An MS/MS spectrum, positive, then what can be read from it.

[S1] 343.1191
	132.0580 21
	153.0148 49
	163.0631 25
	173.0785 22
	181.0109 29
	181.0672 21
	227.0634 20
	239.0725 35
	252.0753 31
	256.0718 42
	267.0665 20 C16H11O4+ loss of C3H8O2
	268.0443 21
	268.0825 25
	270.0555 36
	280.0732 24
	282.0811 30
	283.0980 30 C17H15O4+ loss of C2H4O2
	284.0554 32
	285.0771 168 C16H13O5+ loss of C3H6O
	286.0900 29
	296.0621 27
	297.0743 71 C17H13O5+ loss of C2H6O
	298.0692 21
	299.0572 35
	299.0941 103
	300.0848 45
	300.1126 47
	309.0833 46
	310.0834 32
	311.0923 66 C18H15O5+ loss of CH4O
	313.0723 214 C17H13O6+ loss of C2H6
	314.0778 111
	327.0855 68 C18H15O6+ loss of CH4
	328.0831 31
	329.0948 33
	343.1187 1000 C19H19O6+ (precursor)
Assignment: Tentatively Scutellarein tetramethyl ether, COc1ccc(-c2cc(=O)c3c(OC)c(OC)c(OC)cc3o2)cc1 or a related isomer (C19H18O6, [M+H]+). Class: Flavonoids. It comes off at 320 s.
Chance of each structure for C19H18O6 [M+H]+: Scutellarein tetramethyl ether, COc1ccc(-c2cc(=O)c3c(OC)c(OC)c(OC)cc3o2)cc1: 0.05; 5,6,7-trimethoxy-2-(2-methoxyphenyl)chromen-4-one, COc1ccccc1-c1cc(=O)c2c(OC)c(OC)c(OC)cc2o1: 0.03; 6-Demethoxytangeretin, COc1ccc(-c2cc(=O)c3c(OC)cc(OC)c(OC)c3o2)cc1: 0.03; none of these: 0.89

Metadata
Organism or sample type: Citrus sinensis
Instrument: maXis 4G
Run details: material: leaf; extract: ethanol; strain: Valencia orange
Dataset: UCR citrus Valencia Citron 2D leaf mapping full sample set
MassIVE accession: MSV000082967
